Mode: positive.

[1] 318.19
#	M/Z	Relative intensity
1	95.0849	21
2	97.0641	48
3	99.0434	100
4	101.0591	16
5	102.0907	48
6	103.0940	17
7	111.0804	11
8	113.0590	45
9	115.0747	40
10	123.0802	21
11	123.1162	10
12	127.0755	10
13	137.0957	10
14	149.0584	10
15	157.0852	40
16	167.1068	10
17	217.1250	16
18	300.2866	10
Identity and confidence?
Low-mass fragments fit 157.0852 C8H13O3+, 137.0957 C9H13O+, 127.0755 C7H11O2+, 123.1162 C9H15+, 123.0802 C8H11O+, 115.0747 C6H11O2+, 111.0804 C7H11O+, 95.0849 C7H11+. Formula: undetermined. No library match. Eluted at 328 s.

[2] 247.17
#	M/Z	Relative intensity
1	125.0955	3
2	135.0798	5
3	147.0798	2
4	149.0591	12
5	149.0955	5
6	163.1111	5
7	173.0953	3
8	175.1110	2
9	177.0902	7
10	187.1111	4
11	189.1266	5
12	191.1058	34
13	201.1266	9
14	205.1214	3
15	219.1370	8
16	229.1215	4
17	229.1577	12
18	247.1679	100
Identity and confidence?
Low-mass fragments fit 163.1111 C11H15O+, 149.0955 C10H13O+, 135.0798 C9H11O+, 125.0955 C8H13O+. Formula: undetermined. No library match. Eluted at 225 s.

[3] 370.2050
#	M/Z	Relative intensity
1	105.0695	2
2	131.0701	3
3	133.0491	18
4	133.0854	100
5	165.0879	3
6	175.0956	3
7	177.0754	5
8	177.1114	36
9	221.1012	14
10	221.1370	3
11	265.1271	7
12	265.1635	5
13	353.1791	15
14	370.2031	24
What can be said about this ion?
Low-mass fragments fit 133.0854 C6H13O3+. Possible markers: 133.0854 (polyethylene glycol unit). Formula: undetermined. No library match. Eluted at 292 s.

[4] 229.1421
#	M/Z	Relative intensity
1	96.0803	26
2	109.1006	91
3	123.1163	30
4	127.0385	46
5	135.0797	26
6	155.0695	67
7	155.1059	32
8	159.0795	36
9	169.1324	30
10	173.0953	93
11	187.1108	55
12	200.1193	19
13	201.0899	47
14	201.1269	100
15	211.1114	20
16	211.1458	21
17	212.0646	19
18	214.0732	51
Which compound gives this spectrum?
Low-mass fragments fit 155.1059 C9H15O2+, 155.0695 C8H11O3+, 127.0385 C6H7O3+, 123.1163 C9H15+, 109.1006 C8H13+, 96.0803 C6H10N+. Formula: undetermined. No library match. Eluted at 305 s.

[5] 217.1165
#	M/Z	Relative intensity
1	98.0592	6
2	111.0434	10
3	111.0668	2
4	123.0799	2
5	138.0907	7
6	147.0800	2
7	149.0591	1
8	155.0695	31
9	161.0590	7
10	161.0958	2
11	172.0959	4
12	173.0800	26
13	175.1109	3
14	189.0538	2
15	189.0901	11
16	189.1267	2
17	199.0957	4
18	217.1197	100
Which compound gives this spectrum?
Low-mass fragments fit 155.0695 C8H11O3+, 138.0907 C8H12NO+, 111.0434 C6H7O2+. Formula: undetermined. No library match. Eluted at 281 s.

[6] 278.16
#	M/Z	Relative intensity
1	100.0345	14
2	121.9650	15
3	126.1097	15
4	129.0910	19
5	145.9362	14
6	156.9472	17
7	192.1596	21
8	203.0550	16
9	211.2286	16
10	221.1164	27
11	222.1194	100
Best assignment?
Low-mass fragments fit 129.0910 C7H13O2+. Formula: undetermined. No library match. Eluted at 282 s.

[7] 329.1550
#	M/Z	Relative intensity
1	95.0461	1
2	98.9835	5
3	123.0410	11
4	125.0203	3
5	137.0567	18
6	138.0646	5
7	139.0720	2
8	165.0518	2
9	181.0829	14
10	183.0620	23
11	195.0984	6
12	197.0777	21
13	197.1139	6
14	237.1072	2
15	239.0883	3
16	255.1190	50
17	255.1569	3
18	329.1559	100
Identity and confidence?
Formula: undetermined. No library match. Eluted at 291 s.

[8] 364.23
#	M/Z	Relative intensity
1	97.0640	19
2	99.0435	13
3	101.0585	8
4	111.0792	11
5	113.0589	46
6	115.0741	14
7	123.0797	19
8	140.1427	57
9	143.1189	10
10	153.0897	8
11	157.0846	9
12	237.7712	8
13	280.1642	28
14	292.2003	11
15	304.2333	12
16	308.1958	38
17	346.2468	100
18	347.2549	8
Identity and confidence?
Low-mass fragments fit 140.1427 C9H18N+, 99.0435 C5H7O2+. Formula: undetermined. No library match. Eluted at 331 s.

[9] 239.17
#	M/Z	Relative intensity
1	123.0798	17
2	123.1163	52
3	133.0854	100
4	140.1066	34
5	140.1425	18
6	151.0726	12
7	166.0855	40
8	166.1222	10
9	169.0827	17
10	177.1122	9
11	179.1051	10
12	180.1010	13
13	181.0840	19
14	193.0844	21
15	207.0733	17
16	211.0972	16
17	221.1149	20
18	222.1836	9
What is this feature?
Formula: undetermined. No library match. Eluted at 245 s.

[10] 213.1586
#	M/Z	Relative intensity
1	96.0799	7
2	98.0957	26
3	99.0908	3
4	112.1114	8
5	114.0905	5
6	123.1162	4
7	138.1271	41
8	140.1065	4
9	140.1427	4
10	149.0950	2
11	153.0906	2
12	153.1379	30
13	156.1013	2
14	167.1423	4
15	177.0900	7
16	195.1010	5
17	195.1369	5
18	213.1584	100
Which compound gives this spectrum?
Low-mass fragments fit 167.1423 C11H19O+, 156.1013 C8H14NO2+, 153.1379 C9H17N2+, 140.1427 C9H18N+, 140.1065 C8H14NO+, 138.1271 C9H16N+, 123.1162 C9H15+, 112.1114 C7H14N+, 99.0908 C5H11N2+, 98.0957 C6H12N+, 96.0799 C6H10N+. Formula: undetermined. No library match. Eluted at 271 s.

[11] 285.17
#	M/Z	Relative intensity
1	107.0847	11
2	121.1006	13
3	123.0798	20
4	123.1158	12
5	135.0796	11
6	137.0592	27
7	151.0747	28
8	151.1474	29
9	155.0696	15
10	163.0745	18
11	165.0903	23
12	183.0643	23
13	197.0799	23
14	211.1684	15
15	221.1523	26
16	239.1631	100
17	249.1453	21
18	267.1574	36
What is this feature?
Low-mass fragments fit 155.0696 C8H11O3+, 151.1474 C11H19+, 123.1158 C9H15+, 123.0798 C8H11O+, 121.1006 C9H13+, 107.0847 C8H11+. Formula: undetermined. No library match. Eluted at 316 s.

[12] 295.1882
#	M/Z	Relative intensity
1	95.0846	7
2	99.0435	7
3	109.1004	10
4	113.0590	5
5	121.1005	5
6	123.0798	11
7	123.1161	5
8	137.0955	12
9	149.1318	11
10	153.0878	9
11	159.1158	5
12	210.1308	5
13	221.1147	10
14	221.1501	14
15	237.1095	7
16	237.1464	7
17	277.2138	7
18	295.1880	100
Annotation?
Low-mass fragments fit 159.1158 C12H15+, 149.1318 C11H17+, 137.0955 C9H13O+, 123.1161 C9H15+, 123.0798 C8H11O+, 121.1005 C9H13+, 109.1004 C8H13+, 99.0435 C5H7O2+, 95.0846 C7H11+. Formula: undetermined. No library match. Eluted at 312 s.

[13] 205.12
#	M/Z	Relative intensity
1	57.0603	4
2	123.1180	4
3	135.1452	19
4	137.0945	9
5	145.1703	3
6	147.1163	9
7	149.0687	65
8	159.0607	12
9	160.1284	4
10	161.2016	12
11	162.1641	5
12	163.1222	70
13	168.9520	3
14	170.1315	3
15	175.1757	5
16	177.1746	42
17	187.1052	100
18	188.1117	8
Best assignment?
Low-mass fragments fit 163.1222 C10H15N2+, 147.1163 C11H15+. Formula: undetermined. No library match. Eluted at 223 s.

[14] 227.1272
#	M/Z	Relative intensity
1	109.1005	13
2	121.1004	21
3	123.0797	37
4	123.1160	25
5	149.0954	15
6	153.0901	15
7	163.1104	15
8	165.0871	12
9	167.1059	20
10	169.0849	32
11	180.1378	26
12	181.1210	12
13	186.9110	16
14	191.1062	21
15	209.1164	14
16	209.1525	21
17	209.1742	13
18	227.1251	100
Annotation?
Low-mass fragments fit 149.0954 C10H13O+, 123.1160 C9H15+, 121.1004 C9H13+, 109.1005 C8H13+. Formula: undetermined. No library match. Eluted at 253 s.

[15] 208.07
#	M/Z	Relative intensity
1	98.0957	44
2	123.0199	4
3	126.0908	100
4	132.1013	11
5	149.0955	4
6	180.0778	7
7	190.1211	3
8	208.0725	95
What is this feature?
Formula: undetermined. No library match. Eluted at 272 s.

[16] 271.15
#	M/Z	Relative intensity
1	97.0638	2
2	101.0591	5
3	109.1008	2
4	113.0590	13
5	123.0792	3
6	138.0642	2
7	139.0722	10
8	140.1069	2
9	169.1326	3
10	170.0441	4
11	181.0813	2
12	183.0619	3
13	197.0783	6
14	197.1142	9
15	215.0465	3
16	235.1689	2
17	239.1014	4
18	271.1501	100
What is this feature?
Low-mass fragments fit 109.1008 C8H13+. Formula: undetermined. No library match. Eluted at 297 s.

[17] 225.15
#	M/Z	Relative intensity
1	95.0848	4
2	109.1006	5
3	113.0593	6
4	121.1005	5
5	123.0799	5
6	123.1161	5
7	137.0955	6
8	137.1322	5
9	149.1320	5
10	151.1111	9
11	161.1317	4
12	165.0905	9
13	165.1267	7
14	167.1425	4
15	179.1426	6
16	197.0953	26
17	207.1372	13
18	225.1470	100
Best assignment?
Low-mass fragments fit 161.1317 C12H17+, 149.1320 C11H17+, 137.1322 C10H17+, 113.0593 C6H9O2+. Formula: undetermined. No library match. Eluted at 226 s.

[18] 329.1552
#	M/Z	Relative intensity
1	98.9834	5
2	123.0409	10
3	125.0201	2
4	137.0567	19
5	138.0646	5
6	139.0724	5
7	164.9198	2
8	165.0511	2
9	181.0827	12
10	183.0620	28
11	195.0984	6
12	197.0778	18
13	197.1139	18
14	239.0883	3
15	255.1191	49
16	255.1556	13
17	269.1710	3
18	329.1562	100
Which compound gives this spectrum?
Formula: undetermined. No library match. Eluted at 228 s.

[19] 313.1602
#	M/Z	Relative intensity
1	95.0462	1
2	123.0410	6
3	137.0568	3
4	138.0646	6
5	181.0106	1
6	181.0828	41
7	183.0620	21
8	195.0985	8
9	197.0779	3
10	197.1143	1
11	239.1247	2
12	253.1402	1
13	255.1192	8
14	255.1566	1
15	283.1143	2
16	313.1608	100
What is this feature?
Formula: undetermined. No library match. Eluted at 228 s.

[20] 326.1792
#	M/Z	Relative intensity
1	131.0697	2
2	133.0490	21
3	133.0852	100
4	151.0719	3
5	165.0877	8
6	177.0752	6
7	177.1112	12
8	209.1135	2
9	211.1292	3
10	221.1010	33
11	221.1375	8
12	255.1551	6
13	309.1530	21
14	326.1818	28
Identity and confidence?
Low-mass fragments fit 133.0852 C6H13O3+. Possible markers: 133.0852 (polyethylene glycol unit). Formula: undetermined. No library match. Eluted at 274 s.

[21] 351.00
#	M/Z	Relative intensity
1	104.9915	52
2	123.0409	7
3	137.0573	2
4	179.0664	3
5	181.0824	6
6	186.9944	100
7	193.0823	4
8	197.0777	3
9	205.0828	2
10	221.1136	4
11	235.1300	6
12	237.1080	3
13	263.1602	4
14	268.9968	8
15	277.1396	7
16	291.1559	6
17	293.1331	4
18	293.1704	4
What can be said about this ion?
Probably not a sample metabolite as such: salt cluster ion, C8H12O8Na5+. Eluted at 233 s.

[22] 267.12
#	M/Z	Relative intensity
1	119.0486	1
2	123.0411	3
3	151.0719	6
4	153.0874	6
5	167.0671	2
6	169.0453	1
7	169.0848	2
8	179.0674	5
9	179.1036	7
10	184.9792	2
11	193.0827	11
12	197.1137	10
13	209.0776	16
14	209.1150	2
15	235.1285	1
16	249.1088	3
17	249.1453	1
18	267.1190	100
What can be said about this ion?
Formula: undetermined. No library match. Eluted at 234 s.

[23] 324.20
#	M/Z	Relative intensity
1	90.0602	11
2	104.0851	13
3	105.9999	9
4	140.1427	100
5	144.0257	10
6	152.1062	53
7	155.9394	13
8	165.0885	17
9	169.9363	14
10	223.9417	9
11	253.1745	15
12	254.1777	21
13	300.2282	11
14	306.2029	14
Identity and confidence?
Low-mass fragments fit 152.1062 C9H14NO+, 140.1427 C9H18N+. Formula: undetermined. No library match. Eluted at 276 s.

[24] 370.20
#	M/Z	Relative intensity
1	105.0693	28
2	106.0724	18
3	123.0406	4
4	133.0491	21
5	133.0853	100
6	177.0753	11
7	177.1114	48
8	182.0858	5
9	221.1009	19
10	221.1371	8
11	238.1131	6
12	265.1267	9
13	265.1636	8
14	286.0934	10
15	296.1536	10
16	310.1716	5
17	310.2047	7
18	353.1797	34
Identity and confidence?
Low-mass fragments fit 133.0853 C6H13O3+, 105.0693 C8H9+. Possible markers: 133.0853 (polyethylene glycol unit). Formula: undetermined. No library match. Eluted at 226 s.

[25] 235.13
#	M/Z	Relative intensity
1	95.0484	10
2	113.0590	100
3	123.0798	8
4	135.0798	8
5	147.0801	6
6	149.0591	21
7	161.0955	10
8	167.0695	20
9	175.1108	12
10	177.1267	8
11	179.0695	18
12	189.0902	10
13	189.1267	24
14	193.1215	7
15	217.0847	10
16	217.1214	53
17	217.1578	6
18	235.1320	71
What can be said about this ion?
Low-mass fragments fit 123.0798 C8H11O+. Formula: undetermined. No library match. Eluted at 325 s.

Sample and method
Species: Homo sapiens
Instrument: LTQ Orbitrap Velos
Method: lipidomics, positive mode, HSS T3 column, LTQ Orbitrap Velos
Treatment: icMERS-CoV infection
Material: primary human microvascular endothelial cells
Time: 12 h
Extract: MPLEx chloroform phase (lipids)
Study: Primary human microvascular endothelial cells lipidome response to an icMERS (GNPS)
